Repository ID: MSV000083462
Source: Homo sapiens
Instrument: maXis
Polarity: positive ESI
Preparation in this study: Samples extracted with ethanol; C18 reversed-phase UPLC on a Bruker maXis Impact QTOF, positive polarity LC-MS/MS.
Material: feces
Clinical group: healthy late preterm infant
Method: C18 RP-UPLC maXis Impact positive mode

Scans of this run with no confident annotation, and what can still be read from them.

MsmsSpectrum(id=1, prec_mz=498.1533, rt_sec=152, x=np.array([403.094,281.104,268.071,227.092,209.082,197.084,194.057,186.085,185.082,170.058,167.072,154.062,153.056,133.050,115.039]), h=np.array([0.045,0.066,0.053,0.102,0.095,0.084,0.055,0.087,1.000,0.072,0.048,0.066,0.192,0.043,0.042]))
Ion formula probably C19H29N3NaO9S+. This ion alone may not settle the call. (p = 0.86).
Assigned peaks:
- 115.039 = C5H7O3+
- 133.050 = C5H9O4+
- 153.056 = C8H9O3+
- 185.082 = C9H13O4+
- 197.084 = C7H17O4S+
- 209.082 = C11H13O4+
- 227.092 = C11H15O5+

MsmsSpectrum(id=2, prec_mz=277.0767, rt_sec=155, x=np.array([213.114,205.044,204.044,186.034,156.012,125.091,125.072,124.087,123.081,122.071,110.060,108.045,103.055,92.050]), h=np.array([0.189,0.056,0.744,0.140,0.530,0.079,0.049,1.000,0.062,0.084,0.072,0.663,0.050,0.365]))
Ion C12H13N4O2S+, likely [M+H]+ of C12H12N4O2S; structure open. Class: Benzene and substituted derivatives. (p = 0.86).
Assigned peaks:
- 92.050 = C6H6N+
- 103.055 = C8H7+
- 108.045 = C6H6NO+
- 110.060 = C6H8NO+
- 122.071 = C6H8N3+
- 123.081 = C8H11O+
- 124.087 = C6H10N3+
- 125.072 = C6H9N2O+
- 156.012 = C6H6NO2S+
- 186.034 = C6H8N3O2S+
- 213.114 = C12H13N4+

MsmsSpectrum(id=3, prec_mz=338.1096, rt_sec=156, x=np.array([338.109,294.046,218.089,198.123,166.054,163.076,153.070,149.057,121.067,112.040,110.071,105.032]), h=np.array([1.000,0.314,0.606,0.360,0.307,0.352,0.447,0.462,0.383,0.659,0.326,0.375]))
Ion formula probably C18H18NaO5+. What was isolated is the M+1 isotope of that ion. (p = 0.53)

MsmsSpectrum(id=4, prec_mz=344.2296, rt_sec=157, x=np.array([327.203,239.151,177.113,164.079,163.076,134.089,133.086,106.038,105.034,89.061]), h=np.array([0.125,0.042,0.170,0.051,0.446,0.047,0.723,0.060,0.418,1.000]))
[M+NH4]+ of C14H30O8, probably heptaethylene glycol, OCCOCCOCCOCCOCCOCCOCCO. Class: Organooxygen compounds. (p = 0.87).
Assigned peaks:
- 89.061 = C4H9O2+ (*CCOCCO)
- 105.034 = C7H5O+
- 133.086 = C6H13O3+ (*CCOCCOCCO)
- 163.076 = C10H11O2+
- 177.113 = C8H17O4+ (*CCOCCOCCOCCO)
- 239.151 = C10H23O6+ (*OCCOCCOCCOCCOCCO)
- 327.203 = C14H31O8+
Possible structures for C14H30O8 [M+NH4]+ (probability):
- heptaethylene glycol, OCCOCCOCCOCCOCCOCCOCCO, p=0.87
- none of these, p=0.13

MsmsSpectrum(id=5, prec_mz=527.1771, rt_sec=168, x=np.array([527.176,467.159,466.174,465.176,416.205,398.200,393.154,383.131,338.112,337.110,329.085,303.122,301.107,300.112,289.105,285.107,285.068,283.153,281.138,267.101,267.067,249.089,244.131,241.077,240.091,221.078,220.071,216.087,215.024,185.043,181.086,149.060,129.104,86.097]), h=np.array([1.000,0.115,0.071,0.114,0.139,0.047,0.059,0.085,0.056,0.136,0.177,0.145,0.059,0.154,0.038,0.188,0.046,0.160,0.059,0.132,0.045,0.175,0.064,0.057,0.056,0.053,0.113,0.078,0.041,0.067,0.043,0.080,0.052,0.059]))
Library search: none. No confident formula. Precursor loses C2H4O2 to 467.159. Fragments with one fitting formula: 129.104 C6H13N2O+, 86.097 C5H12N+.

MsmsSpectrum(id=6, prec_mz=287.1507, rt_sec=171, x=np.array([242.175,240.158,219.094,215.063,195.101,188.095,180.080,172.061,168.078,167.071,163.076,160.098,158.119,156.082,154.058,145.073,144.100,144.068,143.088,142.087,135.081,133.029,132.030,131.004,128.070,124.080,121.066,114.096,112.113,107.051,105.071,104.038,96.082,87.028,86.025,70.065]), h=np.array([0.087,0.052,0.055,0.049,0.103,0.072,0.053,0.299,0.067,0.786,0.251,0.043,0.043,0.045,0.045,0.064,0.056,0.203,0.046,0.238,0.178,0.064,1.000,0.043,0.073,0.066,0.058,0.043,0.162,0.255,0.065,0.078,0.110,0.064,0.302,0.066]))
The ion is C14H23O6+. This scan alone may not settle the call. Much of the strong signal is not assigned to this ion.

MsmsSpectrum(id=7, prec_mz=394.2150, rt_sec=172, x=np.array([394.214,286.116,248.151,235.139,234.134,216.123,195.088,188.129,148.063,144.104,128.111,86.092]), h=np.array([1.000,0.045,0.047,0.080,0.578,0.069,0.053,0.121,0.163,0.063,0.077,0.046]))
Ion C23H28N3O3+, likely [M+H]+ of C23H27N3O3; structure open. This scan alone may not settle the call. (p = 0.72).
Assigned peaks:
- 188.129 = C9H18NO3+
- 286.116 = C15H16N3O3+
- 394.214 = C23H28N3O3+ (precursor)
Possible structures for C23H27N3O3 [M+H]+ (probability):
- CCOc1cc(C(=O)N(C)CCCc2cc(-c3ccccc3)n[nH]2)ccc1OC, p=0.05
- CCOc1ccc(C(=O)NCCCc2cn(-c3ccccc3)nc2C)cc1OC, p=0.04
- CCOc1ccc(C(=O)N2CCCN(Cc3ccc(C#N)cc3)CC2)cc1OC, p=0.04
- none of these, p=0.87

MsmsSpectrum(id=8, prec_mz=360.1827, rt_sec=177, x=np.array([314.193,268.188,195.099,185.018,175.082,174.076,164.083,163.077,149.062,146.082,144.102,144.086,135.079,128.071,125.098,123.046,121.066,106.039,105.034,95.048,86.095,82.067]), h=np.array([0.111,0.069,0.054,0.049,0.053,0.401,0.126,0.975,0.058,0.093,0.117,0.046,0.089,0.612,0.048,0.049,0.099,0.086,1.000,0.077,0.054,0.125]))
Ion formula probably C20H26NO5+. This scan alone may not settle the call. (p = 0.74).
Assigned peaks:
- 82.067 = C5H8N+
- 86.095 = C5H12N+
- 95.048 = C6H7O+
- 105.034 = C7H5O+
- 121.066 = C8H9O+
- 123.046 = C7H7O2+
- 128.071 = C6H10NO2+
- 135.079 = C9H11O+
- 144.102 = C7H14NO2+
- 146.082 = C6H12NO3+
- 163.077 = C10H11O2+
- 174.076 = C7H12NO4+
